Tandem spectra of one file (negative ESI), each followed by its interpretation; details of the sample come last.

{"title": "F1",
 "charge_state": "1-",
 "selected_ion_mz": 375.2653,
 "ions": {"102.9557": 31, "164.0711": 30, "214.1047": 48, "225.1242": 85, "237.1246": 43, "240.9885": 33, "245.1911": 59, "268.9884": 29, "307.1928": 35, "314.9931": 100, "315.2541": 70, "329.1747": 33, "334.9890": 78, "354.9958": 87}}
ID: No confident formula. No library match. The spectrum may be mixed. RT 6.3 min. Collision energy 40.

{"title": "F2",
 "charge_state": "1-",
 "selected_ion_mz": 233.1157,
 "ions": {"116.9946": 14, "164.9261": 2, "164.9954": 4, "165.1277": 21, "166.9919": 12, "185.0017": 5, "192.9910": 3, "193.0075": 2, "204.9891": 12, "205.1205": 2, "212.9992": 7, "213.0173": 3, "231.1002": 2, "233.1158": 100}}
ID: No confident formula. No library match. The spectrum may be mixed. RT 6.4 min. Collision energy 40.

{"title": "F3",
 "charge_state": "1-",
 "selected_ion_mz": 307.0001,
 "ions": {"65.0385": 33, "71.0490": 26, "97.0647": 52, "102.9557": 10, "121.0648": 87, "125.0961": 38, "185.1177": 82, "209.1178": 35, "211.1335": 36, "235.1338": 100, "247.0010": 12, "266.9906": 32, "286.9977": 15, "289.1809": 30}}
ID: No confident formula. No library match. The spectrum may be mixed. RT 6.4 min. Collision energy 40.

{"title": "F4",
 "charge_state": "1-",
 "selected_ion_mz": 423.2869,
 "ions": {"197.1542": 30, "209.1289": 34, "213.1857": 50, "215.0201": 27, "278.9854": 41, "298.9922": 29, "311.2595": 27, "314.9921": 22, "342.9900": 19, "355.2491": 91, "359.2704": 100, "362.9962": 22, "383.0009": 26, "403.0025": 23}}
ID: No confident formula. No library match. The spectrum may be mixed. RT 6.4 min. Collision energy 40.

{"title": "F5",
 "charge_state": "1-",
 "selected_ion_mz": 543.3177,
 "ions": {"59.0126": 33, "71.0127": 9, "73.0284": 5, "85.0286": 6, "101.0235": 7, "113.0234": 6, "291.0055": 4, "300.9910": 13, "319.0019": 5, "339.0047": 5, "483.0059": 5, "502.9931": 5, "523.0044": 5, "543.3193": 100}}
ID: No confident formula. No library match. The spectrum may be mixed. RT 6.4 min. Collision energy 40.

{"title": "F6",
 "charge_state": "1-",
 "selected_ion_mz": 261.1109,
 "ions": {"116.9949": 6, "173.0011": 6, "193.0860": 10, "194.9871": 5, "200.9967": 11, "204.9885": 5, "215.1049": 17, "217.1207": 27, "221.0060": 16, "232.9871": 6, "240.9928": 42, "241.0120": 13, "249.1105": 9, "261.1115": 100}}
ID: Neutral losses: CO2 to 217.1207, CH2O2 to 215.1049. No confident formula. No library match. The spectrum may be mixed. RT 6.4 min. Collision energy 40.

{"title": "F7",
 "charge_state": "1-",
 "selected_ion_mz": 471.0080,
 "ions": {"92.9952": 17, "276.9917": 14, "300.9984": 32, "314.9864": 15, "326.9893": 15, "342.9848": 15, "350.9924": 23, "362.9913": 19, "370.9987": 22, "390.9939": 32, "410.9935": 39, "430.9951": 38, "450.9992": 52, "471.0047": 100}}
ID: Neutral losses: HF to 450.9992. No confident formula. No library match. The spectrum may be mixed. RT 6.4 min. Collision energy 40.

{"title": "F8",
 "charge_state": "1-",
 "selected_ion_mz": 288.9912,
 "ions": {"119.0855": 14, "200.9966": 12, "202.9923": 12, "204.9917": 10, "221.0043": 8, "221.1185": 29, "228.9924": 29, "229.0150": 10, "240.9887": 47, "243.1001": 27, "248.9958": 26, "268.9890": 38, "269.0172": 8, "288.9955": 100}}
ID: No confident formula. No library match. The spectrum may be mixed. RT 6.4 min. Collision energy 40.

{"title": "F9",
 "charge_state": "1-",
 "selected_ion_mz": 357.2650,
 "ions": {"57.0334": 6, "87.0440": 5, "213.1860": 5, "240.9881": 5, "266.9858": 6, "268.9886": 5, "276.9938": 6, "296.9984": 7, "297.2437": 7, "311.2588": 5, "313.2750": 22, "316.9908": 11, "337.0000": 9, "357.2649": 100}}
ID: No confident formula. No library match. RT 6.5 min. Collision energy 40.

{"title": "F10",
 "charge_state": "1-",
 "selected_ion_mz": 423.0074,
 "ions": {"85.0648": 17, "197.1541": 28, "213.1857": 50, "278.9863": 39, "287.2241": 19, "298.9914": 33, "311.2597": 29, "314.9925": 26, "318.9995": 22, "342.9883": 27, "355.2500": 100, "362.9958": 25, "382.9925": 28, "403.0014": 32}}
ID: No confident formula. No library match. The spectrum may be mixed. RT 6.5 min. Collision energy 40.

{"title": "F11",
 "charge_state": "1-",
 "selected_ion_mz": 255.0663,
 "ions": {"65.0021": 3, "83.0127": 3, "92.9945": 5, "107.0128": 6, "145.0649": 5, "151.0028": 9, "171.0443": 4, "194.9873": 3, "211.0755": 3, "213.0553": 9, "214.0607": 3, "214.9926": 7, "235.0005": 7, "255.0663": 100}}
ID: Neutral losses: C2H2O to 213.0553, CO2 to 211.0755. No confident formula. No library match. RT 6.5 min. Collision energy 40.

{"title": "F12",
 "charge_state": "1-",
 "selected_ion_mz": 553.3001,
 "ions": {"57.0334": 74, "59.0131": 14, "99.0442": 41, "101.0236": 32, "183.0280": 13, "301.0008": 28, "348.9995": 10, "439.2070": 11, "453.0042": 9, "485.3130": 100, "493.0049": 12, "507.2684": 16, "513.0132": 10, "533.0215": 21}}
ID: No confident formula. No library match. The spectrum may be mixed. RT 6.5 min. Collision energy 40.

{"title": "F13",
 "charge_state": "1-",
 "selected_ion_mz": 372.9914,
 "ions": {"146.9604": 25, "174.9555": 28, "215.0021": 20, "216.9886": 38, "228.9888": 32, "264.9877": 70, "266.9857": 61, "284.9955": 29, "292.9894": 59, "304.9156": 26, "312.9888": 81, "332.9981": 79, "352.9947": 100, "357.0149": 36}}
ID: No confident formula. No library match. The spectrum may be mixed. RT 6.5 min. Collision energy 40.

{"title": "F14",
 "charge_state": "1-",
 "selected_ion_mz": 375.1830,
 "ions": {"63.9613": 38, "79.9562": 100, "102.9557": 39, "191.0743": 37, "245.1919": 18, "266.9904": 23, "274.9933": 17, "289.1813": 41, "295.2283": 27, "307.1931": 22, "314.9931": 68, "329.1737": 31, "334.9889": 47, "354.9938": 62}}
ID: Neutral losses: C3H2O3 to 289.1813. No confident formula. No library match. The spectrum may be mixed. RT 6.6 min. Collision energy 40.

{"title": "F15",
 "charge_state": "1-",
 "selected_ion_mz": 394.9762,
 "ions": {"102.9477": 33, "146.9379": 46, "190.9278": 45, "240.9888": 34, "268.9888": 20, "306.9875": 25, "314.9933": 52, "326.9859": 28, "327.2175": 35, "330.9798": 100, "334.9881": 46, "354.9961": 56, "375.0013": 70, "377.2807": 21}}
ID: Reads as iron adduct ion (FeC14H13NO7S-). The spectrum may be mixed. RT 6.6 min. Collision energy 40.

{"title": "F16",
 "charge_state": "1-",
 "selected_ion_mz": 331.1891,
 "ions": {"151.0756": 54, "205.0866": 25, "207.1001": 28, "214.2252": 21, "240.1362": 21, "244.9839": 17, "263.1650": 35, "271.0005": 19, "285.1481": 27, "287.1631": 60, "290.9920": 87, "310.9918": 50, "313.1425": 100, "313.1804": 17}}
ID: No confident formula. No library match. The spectrum may be mixed. RT 6.6 min. Collision energy 40.

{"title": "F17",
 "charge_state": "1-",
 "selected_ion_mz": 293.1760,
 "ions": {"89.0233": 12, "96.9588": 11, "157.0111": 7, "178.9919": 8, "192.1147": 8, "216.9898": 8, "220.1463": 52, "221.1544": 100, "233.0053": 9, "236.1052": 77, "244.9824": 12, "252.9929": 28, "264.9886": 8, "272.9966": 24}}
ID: Ion formula C17H25O4-; adduct and structure open. The spectrum may be mixed. RT 6.6 min. Collision energy 40.

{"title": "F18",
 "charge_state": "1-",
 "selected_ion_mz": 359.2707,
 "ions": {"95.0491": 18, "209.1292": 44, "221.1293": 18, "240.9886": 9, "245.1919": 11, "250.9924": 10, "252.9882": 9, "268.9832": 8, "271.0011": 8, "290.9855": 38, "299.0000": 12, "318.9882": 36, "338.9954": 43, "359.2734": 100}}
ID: No confident formula. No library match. The spectrum may be mixed. RT 6.6 min. Collision energy 40.

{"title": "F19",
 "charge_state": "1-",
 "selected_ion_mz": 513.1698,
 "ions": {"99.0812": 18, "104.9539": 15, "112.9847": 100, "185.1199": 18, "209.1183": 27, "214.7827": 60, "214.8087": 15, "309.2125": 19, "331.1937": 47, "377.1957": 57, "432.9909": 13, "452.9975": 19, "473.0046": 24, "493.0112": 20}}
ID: No confident formula. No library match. The spectrum may be mixed. RT 6.6 min. Collision energy 40.

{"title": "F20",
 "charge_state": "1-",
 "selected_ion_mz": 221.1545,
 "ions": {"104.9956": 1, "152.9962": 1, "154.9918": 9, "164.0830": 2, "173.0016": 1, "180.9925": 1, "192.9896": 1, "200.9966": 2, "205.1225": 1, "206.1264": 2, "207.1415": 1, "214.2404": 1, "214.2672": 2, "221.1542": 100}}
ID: C14H21O2-; most likely C14H22O2 as [M-H]-. No structure assigned. RT 6.6 min. Collision energy 40.

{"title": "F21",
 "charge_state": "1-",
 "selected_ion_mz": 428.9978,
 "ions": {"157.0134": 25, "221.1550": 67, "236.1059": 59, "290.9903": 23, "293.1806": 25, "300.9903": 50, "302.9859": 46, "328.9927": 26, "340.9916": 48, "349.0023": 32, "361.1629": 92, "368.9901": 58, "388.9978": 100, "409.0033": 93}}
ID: No confident formula. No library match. The spectrum may be mixed. RT 6.7 min. Collision energy 40.

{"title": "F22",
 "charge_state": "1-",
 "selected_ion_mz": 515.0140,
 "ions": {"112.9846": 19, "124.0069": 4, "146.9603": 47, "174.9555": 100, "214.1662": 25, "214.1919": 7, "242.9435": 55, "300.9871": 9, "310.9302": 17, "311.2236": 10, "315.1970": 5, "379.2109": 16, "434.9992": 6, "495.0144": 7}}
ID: Likely inorganic or metal-containing ion. The spectrum may be mixed. RT 6.7 min. Collision energy 40.

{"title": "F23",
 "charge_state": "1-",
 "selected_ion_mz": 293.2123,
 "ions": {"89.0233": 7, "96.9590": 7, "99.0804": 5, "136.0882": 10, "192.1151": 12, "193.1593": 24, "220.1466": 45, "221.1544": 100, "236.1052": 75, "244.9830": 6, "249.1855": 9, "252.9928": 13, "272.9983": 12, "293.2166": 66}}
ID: No confident formula. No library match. The spectrum may be mixed. RT 6.7 min. Collision energy 40.

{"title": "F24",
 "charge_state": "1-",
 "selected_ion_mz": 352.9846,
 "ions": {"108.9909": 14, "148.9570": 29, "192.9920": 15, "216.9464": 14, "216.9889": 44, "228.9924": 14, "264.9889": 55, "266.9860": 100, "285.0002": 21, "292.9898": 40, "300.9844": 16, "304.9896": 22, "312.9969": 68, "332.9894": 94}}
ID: No confident formula. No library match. The spectrum may be mixed. RT 6.7 min. Collision energy 40.

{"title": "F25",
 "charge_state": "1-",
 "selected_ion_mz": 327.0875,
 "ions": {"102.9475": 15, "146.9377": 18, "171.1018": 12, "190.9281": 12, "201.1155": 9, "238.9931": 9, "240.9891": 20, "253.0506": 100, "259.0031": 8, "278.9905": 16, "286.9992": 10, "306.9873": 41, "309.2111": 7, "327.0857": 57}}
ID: Best ion formula, uncertain: C18H15O6-. The spectrum may be mixed. RT 6.7 min. Collision energy 40.

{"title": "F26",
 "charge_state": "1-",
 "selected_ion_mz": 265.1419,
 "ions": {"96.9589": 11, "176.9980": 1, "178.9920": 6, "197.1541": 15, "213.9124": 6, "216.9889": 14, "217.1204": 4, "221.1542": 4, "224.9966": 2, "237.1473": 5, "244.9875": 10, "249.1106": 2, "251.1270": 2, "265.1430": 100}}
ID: Best ion formula, uncertain: C15H21O4-. RT 6.7 min. Collision energy 40.

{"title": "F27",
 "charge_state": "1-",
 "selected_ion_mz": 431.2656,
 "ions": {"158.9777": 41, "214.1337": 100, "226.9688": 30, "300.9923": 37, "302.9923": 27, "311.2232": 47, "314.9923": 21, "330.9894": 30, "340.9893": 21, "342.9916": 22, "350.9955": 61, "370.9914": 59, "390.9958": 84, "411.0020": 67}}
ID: Best ion formula, uncertain: C22H39O8-. Some main peaks are unassigned, so the spectrum may be mixed. The spectrum may be mixed. RT 6.7 min. Collision energy 40.

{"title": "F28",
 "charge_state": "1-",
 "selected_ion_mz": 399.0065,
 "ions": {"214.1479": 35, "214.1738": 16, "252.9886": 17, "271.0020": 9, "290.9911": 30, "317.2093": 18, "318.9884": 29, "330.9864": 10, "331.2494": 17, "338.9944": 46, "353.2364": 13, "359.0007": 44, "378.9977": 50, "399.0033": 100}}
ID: Neutral losses: HF to 378.9977. No confident formula. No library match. The spectrum may be mixed. RT 6.7 min. Collision energy 40.

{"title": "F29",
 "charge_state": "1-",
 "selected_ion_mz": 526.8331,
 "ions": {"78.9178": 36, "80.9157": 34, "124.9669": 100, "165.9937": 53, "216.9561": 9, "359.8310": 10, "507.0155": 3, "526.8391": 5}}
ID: Likely inorganic or metal-containing ion. RT 6.7 min. Collision energy 40.

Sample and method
Organism or sample type: Triticum aestivum
Instrument: Thermo Q Exactive HF-X Orbitrap
Preparation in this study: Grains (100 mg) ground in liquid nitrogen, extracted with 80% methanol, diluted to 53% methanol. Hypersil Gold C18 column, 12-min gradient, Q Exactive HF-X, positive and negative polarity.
Material: grain
Method: negative polarity, C18
Extract: 80% methanol
Strain: Zhoumai 22
This injection: sample source: wheat grains
Project: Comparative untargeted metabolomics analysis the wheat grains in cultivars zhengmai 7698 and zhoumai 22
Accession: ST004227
